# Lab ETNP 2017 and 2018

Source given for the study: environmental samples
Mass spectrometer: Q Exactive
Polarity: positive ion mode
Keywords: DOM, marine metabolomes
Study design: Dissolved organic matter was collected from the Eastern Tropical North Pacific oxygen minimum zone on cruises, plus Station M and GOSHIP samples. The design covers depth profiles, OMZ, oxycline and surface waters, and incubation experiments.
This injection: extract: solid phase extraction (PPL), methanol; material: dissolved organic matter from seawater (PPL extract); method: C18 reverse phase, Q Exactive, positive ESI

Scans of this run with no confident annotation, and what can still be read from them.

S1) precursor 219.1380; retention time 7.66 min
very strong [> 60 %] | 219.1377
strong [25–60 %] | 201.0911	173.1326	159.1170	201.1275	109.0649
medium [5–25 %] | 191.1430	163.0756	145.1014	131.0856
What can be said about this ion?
Composition C14H19O2+; not identified further.
Annotated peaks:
- 109.0649 C7H9O+
- 131.0856 C10H11+ (loss of C4H8O2)
- 145.1014 C11H13+ (loss of C3H6O2)
- 159.1170 C12H15+ (loss of C2H4O2)
- 163.0756 C10H11O2+ (loss of C4H8)
- 173.1326 C13H17+ (loss of CH2O2)
- 191.1430 C13H19O+ (loss of CO)
- 201.1275 C14H17O+ (loss of H2O)
- 219.1377 precursor

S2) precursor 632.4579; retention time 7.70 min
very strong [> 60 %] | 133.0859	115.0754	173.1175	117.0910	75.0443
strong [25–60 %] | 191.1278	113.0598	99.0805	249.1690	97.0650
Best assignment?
Tentatively CC(O)COC(C)COC(C)COC(COCC(C)OCC(C)OC(C)CO)COCC(C)OCC(C)OC(C)CO or a related isomer (C30H62O12, [M+NH4]+).
Annotated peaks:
- 75.0443 C3H7O2+
- 97.0650 C6H9O+
- 99.0805 C6H11O+
- 113.0598 C6H9O2+
- 115.0754 C6H11O2+
- 117.0910 C6H13O2+
- 133.0859 C6H13O3+
- 173.1175 C9H17O3+
- 191.1278 C9H19O4+
- 249.1690 C12H25O5+

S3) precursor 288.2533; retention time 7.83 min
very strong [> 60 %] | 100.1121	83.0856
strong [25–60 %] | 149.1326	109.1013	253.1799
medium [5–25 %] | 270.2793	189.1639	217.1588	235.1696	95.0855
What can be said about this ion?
Ion formula probably C16H34NO3+.
Annotated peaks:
- 83.0856 C6H11+
- 95.0855 C7H11+
- 100.1121 C6H14N+
- 109.1013 C8H13+
- 149.1326 C11H17+
- 189.1639 C14H21+ (loss of C2H13NO3)

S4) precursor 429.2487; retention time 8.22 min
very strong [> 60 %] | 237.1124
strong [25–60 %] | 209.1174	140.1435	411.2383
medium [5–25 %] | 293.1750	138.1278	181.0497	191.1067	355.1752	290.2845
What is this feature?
Ion C22H37O8+, likely [M+H]+ of C22H36O8; structure open.
Annotated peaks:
- 181.0497 C9H9O4+
- 191.1067 C12H15O2+
- 209.1174 C12H17O3+
- 237.1124 C13H17O4+
- 293.1750 C17H25O4+
- 355.1752 C18H27O7+ (loss of C4H10O)
- 411.2383 C22H35O7+ (loss of H2O)

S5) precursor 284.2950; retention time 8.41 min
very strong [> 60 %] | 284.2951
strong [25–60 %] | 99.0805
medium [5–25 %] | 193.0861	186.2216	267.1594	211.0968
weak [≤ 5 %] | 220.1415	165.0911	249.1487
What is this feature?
Ion C18H38NO+, likely [M+H]+ of C18H37NO; structure open.
Chance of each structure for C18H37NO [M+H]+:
- 0.15 CCCCCCCCCCCCNCCCCC(C)=O (in silico)
- 0.85 other
Annotated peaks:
- 99.0805 C6H11O+
- 186.2216 C12H28N+ (loss of C6H10O)
- 284.2951 precursor

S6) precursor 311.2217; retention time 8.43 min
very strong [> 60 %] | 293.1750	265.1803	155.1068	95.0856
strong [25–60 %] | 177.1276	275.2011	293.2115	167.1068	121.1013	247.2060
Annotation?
Composition C18H31O4+; not identified further.
Annotated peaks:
- 95.0856 C7H11+
- 155.1068 C9H15O2+
- 167.1068 C10H15O2+
- 177.1276 C12H17O+
- 247.2060 C17H27O+ (loss of CH2O2 + H2O)
- 265.1803 C16H25O3+ (loss of C2H6O)
- 275.2011 C18H27O2+ (loss of 2 H2O)
- 293.2115 C18H29O3+ (loss of H2O)

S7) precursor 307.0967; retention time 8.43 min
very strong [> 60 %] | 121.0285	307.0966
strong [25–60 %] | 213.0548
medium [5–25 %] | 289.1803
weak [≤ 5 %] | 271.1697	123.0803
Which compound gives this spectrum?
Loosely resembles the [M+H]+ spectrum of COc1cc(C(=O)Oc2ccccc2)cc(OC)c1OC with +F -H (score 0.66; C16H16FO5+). Formula candidates: C19H15O4+, score 0.64. If C19H15O4+: peaks explained: 213.0548 C13H9O3+, 121.0285 C7H5O2+.

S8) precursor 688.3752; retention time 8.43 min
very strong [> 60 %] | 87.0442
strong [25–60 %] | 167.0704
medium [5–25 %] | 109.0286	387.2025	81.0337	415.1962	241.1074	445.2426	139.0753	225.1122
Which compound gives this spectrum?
Ion formula probably C30H58NO16+.
Annotated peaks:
- 81.0337 C5H5O+
- 87.0442 C4H7O2+
- 109.0286 C6H5O2+
- 139.0753 C8H11O2+
- 167.0704 C9H11O3+
- 225.1122 C12H17O4+
- 241.1074 C12H17O5+

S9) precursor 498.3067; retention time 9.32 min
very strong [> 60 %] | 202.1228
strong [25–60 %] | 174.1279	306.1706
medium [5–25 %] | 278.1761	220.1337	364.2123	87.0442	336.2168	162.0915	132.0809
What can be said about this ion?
Formula candidates: C26H44NO8+, score 0.80. If C26H44NO8+: fragments: 364.2123 C20H30NO5+, 336.2168 C19H30NO4+, 306.1706 C17H24NO4+, 278.1761 C16H24NO3+, 220.1337 C13H18NO2+, 202.1228 C13H16NO+, 174.1279 C12H16N+, 162.0915 C10H12NO+, 132.0809 C9H10N+, 87.0442 C4H7O2+.

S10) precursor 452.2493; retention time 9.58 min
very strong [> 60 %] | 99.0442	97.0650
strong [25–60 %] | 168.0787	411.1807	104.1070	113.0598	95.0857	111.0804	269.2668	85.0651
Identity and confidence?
Ion formula probably C20H38NO10+.
Annotated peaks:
- 85.0651 C5H9O+
- 95.0857 C7H11+
- 97.0650 C6H9O+
- 99.0442 C5H7O2+
- 111.0804 C7H11O+
- 113.0598 C6H9O2+
- 168.0787 C9H12O3+•

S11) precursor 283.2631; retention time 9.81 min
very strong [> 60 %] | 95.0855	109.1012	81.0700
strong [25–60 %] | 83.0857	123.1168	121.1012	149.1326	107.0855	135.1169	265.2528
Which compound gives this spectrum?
Ion C18H35O2+, likely [M+H]+ of C18H34O2; structure open. Likely class: Fatty Acyls.
Annotated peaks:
- 81.0700 C6H9+
- 83.0857 C6H11+
- 95.0855 C7H11+
- 107.0855 C8H11+
- 109.1012 C8H13+
- 123.1168 C9H15+
- 135.1169 C10H15+
- 149.1326 C11H17+
- 265.2528 C18H33O+ (loss of H2O)

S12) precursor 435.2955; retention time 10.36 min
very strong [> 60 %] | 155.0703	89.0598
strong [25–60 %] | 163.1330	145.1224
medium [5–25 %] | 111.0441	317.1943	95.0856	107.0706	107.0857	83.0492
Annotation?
Tentatively bis[2-(2-butoxyethoxy)ethyl] 3-methylpentanedioate, CCCCOCCOCCOC(=O)CC(C)CC(=O)OCCOCCOCCCC or a related isomer (C22H42O8, [M+H]+).
Chance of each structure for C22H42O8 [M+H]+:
- 0.29 Bis[2-(2-butoxyethoxy)ethyl] hexandioate, CCCCOCCOCCOC(=O)CCCCC(=O)OCCOCCOCCCC
- 0.03 bis[2-[2-(2-methylpropoxy)ethoxy]ethyl] hexanedioate, CC(C)COCCOCCOC(=O)CCCCC(=O)OCCOCCOCC(C)C
- 0.03 bis[2-(2-butoxyethoxy)ethyl] 3-methylpentanedioate, CCCCOCCOCCOC(=O)CC(C)CC(=O)OCCOCCOCCCC
- 0.03 bis[2-(2-butoxyethoxy)ethyl] 2-propylpropanedioate, CCCCOCCOCCOC(=O)C(CCC)C(=O)OCCOCCOCCCC
- 0.62 other
Annotated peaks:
- 83.0492 C5H7O+
- 89.0598 C4H9O2+
- 95.0856 C7H11+
- 107.0706 C4H11O3+
- 107.0857 C8H11+
- 111.0441 C6H7O2+
- 145.1224 C8H17O2+
- 155.0703 C8H11O3+
- 163.1330 C8H19O3+

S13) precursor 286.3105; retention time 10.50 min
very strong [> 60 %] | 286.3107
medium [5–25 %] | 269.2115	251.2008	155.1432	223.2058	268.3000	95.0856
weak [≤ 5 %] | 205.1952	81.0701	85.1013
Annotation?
Composition C18H40NO+; not identified further. A better scan would help confirm this.

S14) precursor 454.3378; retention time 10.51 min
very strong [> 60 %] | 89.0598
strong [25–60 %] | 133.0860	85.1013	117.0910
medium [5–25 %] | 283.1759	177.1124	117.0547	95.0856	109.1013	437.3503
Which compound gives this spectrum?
Ion formula probably C22H48NO8+.
Annotated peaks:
- 85.1013 C6H13+
- 89.0598 C4H9O2+
- 95.0856 C7H11+
- 109.1013 C8H13+
- 117.0547 C5H9O3+
- 117.0910 C6H13O2+
- 133.0860 C6H13O3+
- 177.1124 C8H17O4+
- 283.1759 C12H27O7+

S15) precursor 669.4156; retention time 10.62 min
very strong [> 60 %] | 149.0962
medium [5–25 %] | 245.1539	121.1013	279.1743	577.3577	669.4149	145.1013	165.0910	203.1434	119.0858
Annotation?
Formula candidates: C31H61N2O13+, score 0.26. Fragments with one fitting formula: 149.0962 C10H13O+, 145.1013 C11H13+, 119.0858 C9H11+.
